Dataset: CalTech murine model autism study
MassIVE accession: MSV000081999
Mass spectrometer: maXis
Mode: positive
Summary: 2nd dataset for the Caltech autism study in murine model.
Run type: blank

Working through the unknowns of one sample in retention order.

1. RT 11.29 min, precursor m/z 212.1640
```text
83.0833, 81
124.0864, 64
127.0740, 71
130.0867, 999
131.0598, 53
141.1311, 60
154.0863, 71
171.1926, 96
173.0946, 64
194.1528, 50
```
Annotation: C12H22NO2+; most likely C12H21NO2 as [M+H]+. No structure assigned. A better scan would help confirm this.
Structure candidates for C12H21NO2 [M+H]+, most likely first: 1-(cyclohexylamino)cyclopentane-1-carboxylic acid, O=C(O)C1(NC2CCCCC2)CCCC1 (13%) | cyclohexyl piperidine-2-carboxylate, O=C(OC1CCCCC1)C1CCCCN1 (4%) | cyclohexyl piperidine-1-carboxylate, O=C(OC1CCCCC1)N1CCCCC1 (3%) | none of these (80%)
Assigned peaks: m/z 127.0740 C7H11O2+ | m/z 130.0867 C6H12NO2+ | m/z 154.0863 C8H12NO2+ | m/z 194.1528 C12H20NO+

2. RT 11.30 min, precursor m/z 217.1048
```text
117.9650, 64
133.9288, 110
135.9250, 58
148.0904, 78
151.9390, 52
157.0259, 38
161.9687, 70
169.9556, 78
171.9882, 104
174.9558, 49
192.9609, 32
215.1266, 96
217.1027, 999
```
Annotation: Likely inorganic or metal-containing ion. A better scan would help confirm this.

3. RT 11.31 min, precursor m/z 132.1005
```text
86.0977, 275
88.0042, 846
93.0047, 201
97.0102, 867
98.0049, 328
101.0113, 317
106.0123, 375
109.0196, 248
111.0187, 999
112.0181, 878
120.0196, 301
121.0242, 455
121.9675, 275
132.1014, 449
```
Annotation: Ion formula C6H14NO2+; adduct and structure open. Much of the strong signal is not assigned to this ion.

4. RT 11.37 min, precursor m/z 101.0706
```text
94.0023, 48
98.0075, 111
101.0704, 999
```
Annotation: Ion formula C4H9N2O+; adduct and structure open. A better scan would help confirm this.

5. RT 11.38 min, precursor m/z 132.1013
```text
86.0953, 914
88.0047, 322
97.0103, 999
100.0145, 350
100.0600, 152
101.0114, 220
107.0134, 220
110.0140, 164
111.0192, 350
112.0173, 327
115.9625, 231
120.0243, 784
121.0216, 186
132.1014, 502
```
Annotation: Ion formula C6H14NO2+; adduct and structure open. Much of the strong signal is not assigned to this ion.

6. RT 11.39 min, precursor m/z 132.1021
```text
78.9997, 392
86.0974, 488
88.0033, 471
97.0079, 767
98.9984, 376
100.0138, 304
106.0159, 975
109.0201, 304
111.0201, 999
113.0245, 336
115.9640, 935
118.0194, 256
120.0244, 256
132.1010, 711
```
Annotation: Ion formula C6H14NO2+; adduct and structure open. A better scan would help confirm this. Much of the strong signal is not assigned to this ion.

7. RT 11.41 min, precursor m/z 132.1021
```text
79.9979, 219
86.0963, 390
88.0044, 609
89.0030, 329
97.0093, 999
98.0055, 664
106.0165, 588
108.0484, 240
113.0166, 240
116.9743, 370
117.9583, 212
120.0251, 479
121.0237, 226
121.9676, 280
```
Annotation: C6H14NO2+; most likely C6H13NO2 as [M+H]+. No structure assigned. Much of the strong signal is not assigned to this ion.

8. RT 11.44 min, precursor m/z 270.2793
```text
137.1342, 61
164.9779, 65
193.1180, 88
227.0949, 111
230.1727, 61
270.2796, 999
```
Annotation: Tentative composition C17H36NO+. A better scan would help confirm this.

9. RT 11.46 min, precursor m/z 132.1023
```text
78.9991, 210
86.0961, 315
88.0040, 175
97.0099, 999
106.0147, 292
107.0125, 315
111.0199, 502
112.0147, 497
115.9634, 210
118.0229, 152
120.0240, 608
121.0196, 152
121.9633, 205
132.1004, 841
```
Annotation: C6H14NO2+; most likely C6H13NO2 as [M+H]+. No structure assigned. Much of the strong signal is not assigned to this ion.

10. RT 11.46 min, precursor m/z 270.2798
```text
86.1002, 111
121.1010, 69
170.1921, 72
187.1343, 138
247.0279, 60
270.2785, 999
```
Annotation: Tentative composition C17H36NO+. A better scan would help confirm this.

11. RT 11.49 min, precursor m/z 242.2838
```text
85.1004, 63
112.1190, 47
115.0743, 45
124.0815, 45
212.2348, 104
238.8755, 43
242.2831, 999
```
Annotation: Ion formula C16H36N+; adduct and structure open.

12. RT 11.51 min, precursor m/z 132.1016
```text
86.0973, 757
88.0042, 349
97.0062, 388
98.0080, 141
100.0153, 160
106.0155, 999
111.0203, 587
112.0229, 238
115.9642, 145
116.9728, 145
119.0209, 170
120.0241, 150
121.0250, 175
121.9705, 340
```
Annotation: Ion formula C6H14NO2+; adduct and structure open. Much of the strong signal is not assigned to this ion.

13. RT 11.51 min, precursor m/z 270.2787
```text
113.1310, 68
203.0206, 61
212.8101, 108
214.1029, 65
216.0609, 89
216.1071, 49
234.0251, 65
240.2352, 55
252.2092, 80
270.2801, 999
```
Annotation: Tentative composition C17H36NO+. A better scan would help confirm this.

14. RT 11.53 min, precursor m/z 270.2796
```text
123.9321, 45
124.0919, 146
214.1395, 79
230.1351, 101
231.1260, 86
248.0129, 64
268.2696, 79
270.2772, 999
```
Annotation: Tentative composition C17H36NO+. A better scan would help confirm this.

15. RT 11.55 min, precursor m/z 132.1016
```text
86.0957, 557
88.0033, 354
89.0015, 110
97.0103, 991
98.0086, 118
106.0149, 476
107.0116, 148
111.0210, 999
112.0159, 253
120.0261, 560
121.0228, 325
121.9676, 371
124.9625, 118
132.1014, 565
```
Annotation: Ion formula C6H14NO2+; adduct and structure open. Much of the strong signal is not assigned to this ion.
